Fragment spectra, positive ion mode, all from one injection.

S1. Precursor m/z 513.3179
> 89.0060 | 77
> 97.1019 | 71 [C7H13+]
> 98.9846 | 70 [H4O4P+]
> 103.0754 | 72 [C5H11O2+]
> 107.9718 | 76
> 109.1004 | 77 [C8H13+]
> 119.0861 | 74 [C9H11+]
> 123.1440 | 77
> 137.1329 | 71 [C10H17+]
> 141.1637 | 74 [C10H21+]
> 143.0161 | 195
> 155.0098 | 372 [C3H8O5P+]
> 157.0273 | 74
> 160.0861 | 72
> 165.1047 | 67
> 173.0194 | 166
> 198.1842 | 74
> 216.1363 | 101
> 227.1265 | 67 [C12H19O4+]
> 259.0602 | 65
> 285.2783 | 73 [C18H37O2+]
> 341.3051 | 999 [C21H41O3+]
> 342.3036 | 204
> 343.3172 | 74
> 385.3453 | 80
> 421.2773 | 68
> 470.2841 | 73
> 475.2633 | 84
ID: A weak lead: LPG 18:0, C24H49O9P, [M+H]+. Retention time: 7.8 min.

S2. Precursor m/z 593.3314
> 48.9761 | 85
> 82.9429 | 80
> 125.1062 | 75
> 135.1175 | 70 [C10H15+]
> 180.0999 | 175
> 181.1067 | 182 [C7H17O5+]
> 184.0750 | 85 [C12H10NO+]
> 190.9284 | 71
> 257.2525 | 67
> 277.1746 | 80 [C12H25N2O5+]
> 279.2104 | 67 [C21H27+]
> 296.9724 | 69
> 301.1042 | 88
> 301.1530 | 999 [C17H21N2O3+]
> 302.1541 | 118
> 305.1952 | 154 [C15H29O6+]
> 314.1078 | 66
> 321.2397 | 85 [C15H33N2O5+]
> 327.1885 | 95
> 335.2487 | 72 [C23H31N2+]
> 339.1910 | 76 [C17H27N2O5+]
> 371.1613 | 71 [C20H23N2O5+]
> 405.2192 | 71
> 418.1659 | 66 [C25H24NO5+]
> 471.2503 | 79
> 499.1704 | 67
> 507.3623 | 65
> 523.3411 | 75
ID: Tentative composition C33H45N4O6+. Class: Tetrapyrroles and derivatives. Retention time: 7.4 min.
Candidates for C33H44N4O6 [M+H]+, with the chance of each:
Urobilinogen, CCC1=C(C)C(Cc2[nH]c(Cc3[nH]c(CC4NC(=O)C(C)=C4CC)c(C)c3CCC(=O)O)c(CCC(=O)O)c2C)NC1=O (19%)
not listed (81%)

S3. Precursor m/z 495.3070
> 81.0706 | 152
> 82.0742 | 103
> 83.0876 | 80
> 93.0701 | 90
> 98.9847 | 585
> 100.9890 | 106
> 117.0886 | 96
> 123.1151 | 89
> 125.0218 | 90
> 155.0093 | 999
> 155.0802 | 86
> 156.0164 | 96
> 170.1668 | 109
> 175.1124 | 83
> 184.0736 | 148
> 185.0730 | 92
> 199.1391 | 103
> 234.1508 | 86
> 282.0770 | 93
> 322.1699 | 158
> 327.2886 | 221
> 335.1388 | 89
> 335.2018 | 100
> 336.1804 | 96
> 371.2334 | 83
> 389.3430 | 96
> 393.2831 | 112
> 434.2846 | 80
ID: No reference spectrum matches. No formula scored well. Low-mass fragments fit 93.0701 C7H9+, 81.0706 C6H9+. Retention time: 7.4 min.

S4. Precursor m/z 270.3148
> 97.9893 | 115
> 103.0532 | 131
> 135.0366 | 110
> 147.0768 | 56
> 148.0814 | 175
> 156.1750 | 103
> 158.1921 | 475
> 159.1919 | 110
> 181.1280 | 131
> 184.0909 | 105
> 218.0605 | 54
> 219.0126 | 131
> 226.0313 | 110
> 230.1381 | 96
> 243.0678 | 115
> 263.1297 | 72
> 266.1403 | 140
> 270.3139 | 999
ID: Composition C18H40N+; not identified further. A better scan would help confirm this. Much of the strong signal is not assigned to this ion. Retention time: 6.6 min.

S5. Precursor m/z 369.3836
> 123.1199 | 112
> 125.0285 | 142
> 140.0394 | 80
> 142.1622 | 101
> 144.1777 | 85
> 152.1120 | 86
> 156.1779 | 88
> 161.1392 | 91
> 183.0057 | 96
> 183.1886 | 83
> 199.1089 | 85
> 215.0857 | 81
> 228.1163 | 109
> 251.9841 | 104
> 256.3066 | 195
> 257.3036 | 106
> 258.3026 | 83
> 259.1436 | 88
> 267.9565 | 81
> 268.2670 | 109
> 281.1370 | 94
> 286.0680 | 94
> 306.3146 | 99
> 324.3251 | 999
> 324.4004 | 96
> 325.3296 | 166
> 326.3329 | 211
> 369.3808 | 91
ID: Tentative composition C23H49N2O+. Retention time: 8.3 min.

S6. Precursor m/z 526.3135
> 81.0709 | 126
> 95.0853 | 111 [C7H11+]
> 98.9838 | 128 [H4O4P+]
> 109.1011 | 128 [C8H13+]
> 145.0064 | 122
> 159.1346 | 117
> 173.0397 | 111
> 177.1641 | 134 [C13H21+]
> 184.0716 | 117
> 185.0798 | 117 [C9H13O4+]
> 186.0790 | 113
> 216.1587 | 109 [C11H22NO3+]
> 235.1718 | 124
> 243.2885 | 107
> 249.2592 | 122 [C18H33+]
> 270.1512 | 128
> 275.1700 | 121
> 285.2802 | 183 [C18H37O2+]
> 315.1592 | 130
> 319.9555 | 126
> 332.1301 | 109
> 339.2856 | 215
> 340.2726 | 113
> 341.3048 | 999 [C21H41O3+]
> 342.3120 | 215
> 353.1267 | 109
> 354.2951 | 222
> 355.3041 | 109
ID: A weak lead: LPS 18:0, C24H48NO9P, [M+H]+. A better scan would help confirm this. Retention time: 7.2 min.

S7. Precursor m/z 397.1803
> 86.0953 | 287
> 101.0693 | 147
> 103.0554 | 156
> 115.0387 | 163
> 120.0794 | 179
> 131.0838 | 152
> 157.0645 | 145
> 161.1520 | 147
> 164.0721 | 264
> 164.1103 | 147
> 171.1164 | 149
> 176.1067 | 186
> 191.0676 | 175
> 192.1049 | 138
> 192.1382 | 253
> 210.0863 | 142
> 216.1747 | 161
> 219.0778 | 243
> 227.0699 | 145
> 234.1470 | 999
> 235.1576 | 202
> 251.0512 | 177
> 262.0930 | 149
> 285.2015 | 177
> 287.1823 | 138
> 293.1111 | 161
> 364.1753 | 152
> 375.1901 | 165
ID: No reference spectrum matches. No formula scored well. Low-mass fragments fit 171.1164 C13H15+, 115.0387 C5H7O3+. Retention time: 4.0 min.

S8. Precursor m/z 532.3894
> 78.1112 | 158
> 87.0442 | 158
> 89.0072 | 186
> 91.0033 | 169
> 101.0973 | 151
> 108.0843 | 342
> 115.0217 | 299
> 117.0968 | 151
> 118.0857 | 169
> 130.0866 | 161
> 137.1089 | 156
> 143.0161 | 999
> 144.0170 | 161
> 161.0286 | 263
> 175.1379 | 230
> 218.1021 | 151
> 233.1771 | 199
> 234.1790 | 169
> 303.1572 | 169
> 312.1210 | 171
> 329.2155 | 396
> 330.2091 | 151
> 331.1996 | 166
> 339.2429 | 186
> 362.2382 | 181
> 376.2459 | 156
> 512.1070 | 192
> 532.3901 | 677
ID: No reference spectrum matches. No formula scored well. Low-mass fragments fit 130.0866 C6H12NO2+, 118.0857 C5H12NO2+, 87.0442 C4H7O2+. Retention time: 8.0 min.

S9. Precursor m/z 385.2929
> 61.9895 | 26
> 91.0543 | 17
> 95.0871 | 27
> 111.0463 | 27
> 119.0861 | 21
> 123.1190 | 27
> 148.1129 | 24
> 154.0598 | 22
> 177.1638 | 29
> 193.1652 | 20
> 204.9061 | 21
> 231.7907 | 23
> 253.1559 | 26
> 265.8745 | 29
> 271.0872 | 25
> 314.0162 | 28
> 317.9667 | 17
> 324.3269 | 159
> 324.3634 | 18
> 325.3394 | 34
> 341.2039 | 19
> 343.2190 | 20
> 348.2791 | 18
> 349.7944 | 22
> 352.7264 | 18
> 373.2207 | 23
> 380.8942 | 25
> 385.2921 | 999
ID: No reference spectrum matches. No formula scored well. Low-mass fragments fit 148.1129 C10H14N+, 119.0861 C9H11+, 91.0543 C7H7+. Retention time: 7.8 min.

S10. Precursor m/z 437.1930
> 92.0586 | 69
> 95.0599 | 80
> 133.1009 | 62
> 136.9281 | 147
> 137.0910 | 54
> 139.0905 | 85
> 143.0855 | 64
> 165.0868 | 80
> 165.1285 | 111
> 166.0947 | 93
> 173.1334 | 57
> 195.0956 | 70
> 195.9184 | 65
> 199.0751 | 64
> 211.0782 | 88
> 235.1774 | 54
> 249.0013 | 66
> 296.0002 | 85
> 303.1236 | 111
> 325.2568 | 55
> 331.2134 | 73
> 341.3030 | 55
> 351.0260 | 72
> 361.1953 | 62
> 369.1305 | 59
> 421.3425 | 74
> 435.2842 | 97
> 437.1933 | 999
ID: Tentative composition C24H30NaO6+. A better scan would help confirm this. Retention time: 6.2 min.

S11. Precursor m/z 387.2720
> 78.9036 | 76
> 86.0985 | 121
> 103.0532 | 67
> 104.0525 | 65
> 130.0705 | 72
> 148.9948 | 72
> 149.0724 | 64
> 159.0841 | 67
> 163.0017 | 68
> 167.0362 | 74
> 170.1205 | 79
> 178.1210 | 197 [C9H17NNaO+]
> 179.1179 | 65 [C10H15N2O+]
> 184.1503 | 85
> 189.0570 | 70
> 197.0329 | 72
> 201.1194 | 76
> 205.1317 | 999 [C10H18N2NaO+]
> 206.1352 | 220
> 242.1050 | 82
> 249.0578 | 65
> 255.1651 | 70
> 262.1151 | 65
> 286.1149 | 70
> 294.0916 | 79
> 340.8294 | 67
> 351.0894 | 86
> 356.2295 | 66 [C19H31N3NaO2+ (CH5N lost)]
ID: Composition C20H36N4NaO2+; not identified further. A better scan would help confirm this. Retention time: 4.1 min.

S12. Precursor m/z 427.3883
> 85.0260 | 68
> 105.0669 | 87
> 111.0799 | 102 [C7H11O+]
> 135.1154 | 110
> 150.1327 | 85
> 175.1457 | 60
> 177.1624 | 80
> 185.1229 | 72
> 186.1304 | 83
> 187.1434 | 62 [C9H19N2O2+]
> 193.1555 | 103 [C8H21N2O3+]
> 203.1913 | 75
> 210.9689 | 85
> 224.0992 | 69
> 233.2369 | 72
> 238.8532 | 79
> 267.2752 | 71
> 303.3093 | 61
> 320.9160 | 77
> 324.3245 | 999 [C21H42NO+]
> 325.3327 | 179
> 326.3247 | 85
> 326.3464 | 96
> 339.2208 | 68
> 344.1371 | 98
> 371.1618 | 65
> 389.2069 | 84
> 409.2191 | 68
ID: Tentative composition C25H51N2O3+. Retention time: 7.5 min.
Candidates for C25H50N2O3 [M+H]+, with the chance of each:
carboxymethyl-dimethyl-[3-(octadecanoylamino)propyl]azanium, CCCCCCCCCCCCCCCCCC(=O)NCCC[N+](C)(C)CC(=O)[O-] (29%)
CC(C)CCCCCCCCCCCCCCC(=O)NCCC[N+](C)(C)CC(=O)[O-] (5%)
not listed (66%)

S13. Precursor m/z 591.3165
> 150.0570 | 73
> 155.0928 | 71 [C6H11N4O+]
> 167.1055 | 68
> 180.1007 | 256 [C8H12N4O+•]
> 180.1395 | 70
> 181.1055 | 130
> 215.1770 | 68
> 229.1320 | 76
> 235.1895 | 71 [C12H27O4+]
> 275.8853 | 72
> 279.1803 | 102
> 301.1543 | 999 [C17H21N2O3+]
> 302.1569 | 306
> 303.1677 | 200
> 303.2163 | 77
> 304.1713 | 200 [C21H22NO+]
> 374.2697 | 85 [C23H36NO3+]
> 427.0948 | 79
> 431.2686 | 117 [C28H35N2O2+]
> 464.2125 | 100
> 466.2322 | 92 [C26H32N3O5+]
> 467.2390 | 87
> 510.3485 | 79
> 510.8470 | 77
> 522.7363 | 72
> 528.2454 | 84
> 542.3044 | 79
> 547.2178 | 71
ID: Tentative composition C33H43N4O6+. Class: Tetrapyrroles and derivatives. Retention time: 5.3 min.

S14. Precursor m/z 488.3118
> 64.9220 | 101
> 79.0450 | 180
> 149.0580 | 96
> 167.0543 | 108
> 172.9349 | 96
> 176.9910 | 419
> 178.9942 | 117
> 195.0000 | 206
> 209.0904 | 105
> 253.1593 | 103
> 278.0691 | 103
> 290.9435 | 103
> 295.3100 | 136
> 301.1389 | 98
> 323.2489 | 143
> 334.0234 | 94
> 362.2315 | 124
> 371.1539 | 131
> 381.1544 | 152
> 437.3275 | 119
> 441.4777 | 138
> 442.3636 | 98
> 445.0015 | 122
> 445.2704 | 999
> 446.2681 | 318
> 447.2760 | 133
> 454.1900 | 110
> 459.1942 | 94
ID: A weak lead: LPE O-18:1, C23H48NO6P, [M+Na]+. Retention time: 7.6 min.

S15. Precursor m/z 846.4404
> 119.0847 | 217 [C9H11+]
> 120.0948 | 150
> 121.0639 | 132 [C8H9O+]
> 135.0819 | 132
> 136.0828 | 150
> 145.0923 | 105
> 187.1078 | 116
> 200.1396 | 115
> 242.0967 | 116 [C18H12N+]
> 281.1430 | 130
> 295.1246 | 124
> 363.0225 | 113 [C15H9NO10+•]
> 412.4783 | 130
> 415.2116 | 669 [C24H31O6+]
> 416.2151 | 411 [C16H34NO11+]
> 429.2587 | 107 [C33H33+]
> 432.2498 | 120 [C25H36O6+•]
> 437.1946 | 999 [C26H29O6+]
> 437.2592 | 130
> 438.1869 | 146 [C32H24NO+]
> 438.2125 | 160 [C22H32NO8+]
> 453.1747 | 122 [C22H29O10+]
> 497.3246 | 150 [C31H45O5+]
> 519.2973 | 109 [C29H43O8+]
> 621.2368 | 107 [C34H37O11+]
> 672.0901 | 111
> 681.2686 | 115
> 756.9752 | 111
ID: Tentative composition C48H64NO12+. Another ion of the same compound would help confirm this. Retention time: 6.2 min.

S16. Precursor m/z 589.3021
> 84.0801 | 116 [C5H10N+]
> 164.9226 | 125
> 169.0436 | 123
> 211.1476 | 113 [C16H19+]
> 216.1363 | 110
> 245.0710 | 110 [C16H9N2O+]
> 299.1421 | 185 [C22H19O+]
> 300.1408 | 110
> 302.1054 | 118 [C19H14N2O2+•]
> 337.0929 | 123 [C17H13N4O4+]
> 343.1662 | 135 [C19H23N2O4+]
> 346.1920 | 190 [C22H24N3O+]
> 347.1910 | 205 [C14H27N4O6+]
> 348.2094 | 344 [C24H28O2+•]
> 349.2259 | 186 [C23H29N2O+]
> 392.2039 | 181 [C19H28N4O5+•]
> 405.7556 | 138
> 406.2148 | 123
> 407.2239 | 160
> 421.2361 | 366
> 447.2126 | 111 [C26H29N3O4+•]
> 450.2005 | 136 [C25H28N3O5+]
> 464.2186 | 911 [C26H30N3O5+]
> 464.3004 | 131
> 465.2237 | 643 [C26H31N3O5+•]
> 466.2319 | 999 [C26H32N3O5+]
> 572.2749 | 131 [C33H38N3O6+ (NH3 lost)]
> 589.2955 | 213 [C33H41N4O6+ (precursor)]
ID: Ion C33H41N4O6+, likely [M+H]+ of C33H40N4O6; structure open. Class: Tetrapyrroles and derivatives. Retention time: 5.0 min.
Candidates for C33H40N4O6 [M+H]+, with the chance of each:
C=CC1=C(C)C(CC2=NC(=Cc3[nH]c(CC4NC(=O)C(C)=C4CC)c(C)c3CCC(=O)O)C(CCC(=O)O)=C2C)NC1=O (38%)
CCC1=C(C)C(C=c2[nH]c(=Cc3[nH]c(CC4NC(=O)C(C)=C4CC)c(C)c3CCC(=O)O)c(CCC(=O)O)c2C)=NC1=O (4%)
CCC1=C(C)C(=O)N=C1C=c1[nH]c(=Cc2[nH]c(CC3NC(=O)C(CC)=C3C)c(C)c2CCC(=O)O)c(CCC(=O)O)c1C (4%)
CCC1=C(C)C(=CC2=NC(=Cc3[nH]c(CC4NC(=O)C(C)=C4CC)c(C)c3CCC(=O)O)C(CCC(=O)O)=C2C)NC1=O (in silico) (3%)
not listed (51%)

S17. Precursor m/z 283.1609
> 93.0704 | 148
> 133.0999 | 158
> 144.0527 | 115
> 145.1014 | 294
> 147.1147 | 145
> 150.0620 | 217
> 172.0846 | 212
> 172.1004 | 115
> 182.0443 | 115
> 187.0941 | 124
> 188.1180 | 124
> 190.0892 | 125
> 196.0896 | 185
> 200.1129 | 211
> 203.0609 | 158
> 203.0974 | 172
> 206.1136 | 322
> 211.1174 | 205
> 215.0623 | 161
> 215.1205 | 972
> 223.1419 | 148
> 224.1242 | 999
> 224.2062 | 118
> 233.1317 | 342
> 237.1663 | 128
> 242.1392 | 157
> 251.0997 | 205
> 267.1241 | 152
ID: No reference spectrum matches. No formula scored well. Retention time: 5.3 min.

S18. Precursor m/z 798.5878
> 110.0221 | 47
> 170.0296 | 47 [C3H8NO7+]
> 221.1565 | 48
> 229.1199 | 67
> 309.1982 | 50
> 309.2592 | 109 [C23H33+]
> 318.1438 | 55
> 326.7857 | 47
> 355.2636 | 216 [C24H35O2+]
> 373.2742 | 377 [C24H37O3+]
> 373.3434 | 53
> 374.2764 | 97
> 374.3196 | 47
> 375.0854 | 52
> 375.2086 | 51 [C29H27+]
> 375.2758 | 53 [C20H39O6+]
> 376.2798 | 57
> 391.2836 | 640 [C24H39O4+]
> 392.2887 | 216
> 393.2900 | 74
> 408.3088 | 74
> 410.1075 | 47
> 413.2661 | 999 [C26H37O4+]
> 414.2696 | 89
> 527.2864 | 48
> 663.2960 | 59
> 688.3843 | 54
> 691.3917 | 52
ID: Tentative composition C48H80NO8+. Another ion of the same compound would help confirm this. Retention time: 6.1 min.

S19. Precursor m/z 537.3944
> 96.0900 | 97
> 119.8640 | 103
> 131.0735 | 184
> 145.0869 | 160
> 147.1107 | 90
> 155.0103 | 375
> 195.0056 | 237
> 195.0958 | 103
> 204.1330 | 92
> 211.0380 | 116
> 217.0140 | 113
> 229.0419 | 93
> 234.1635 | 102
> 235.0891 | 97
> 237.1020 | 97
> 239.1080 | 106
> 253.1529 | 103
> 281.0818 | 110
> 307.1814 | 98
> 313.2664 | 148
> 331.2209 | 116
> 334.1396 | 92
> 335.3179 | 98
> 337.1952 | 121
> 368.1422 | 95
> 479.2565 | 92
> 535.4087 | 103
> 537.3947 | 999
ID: Tentative composition C35H53O4+. A better scan would help confirm this. Much of the strong signal is not assigned to this ion. Retention time: 7.7 min.

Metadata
Sample origin: Mus musculus
Instrument: maXis
Preparation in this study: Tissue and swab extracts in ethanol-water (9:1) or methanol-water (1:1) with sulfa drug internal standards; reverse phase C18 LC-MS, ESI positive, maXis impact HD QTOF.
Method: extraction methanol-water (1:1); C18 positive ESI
Health: healthy
Extract: methanol-water (1:1)
Genotype: specific pathogen free
Sex: female
Project: 3D Germ Free and Specific Pathogen Free Mice
Keywords: mouse
MassIVE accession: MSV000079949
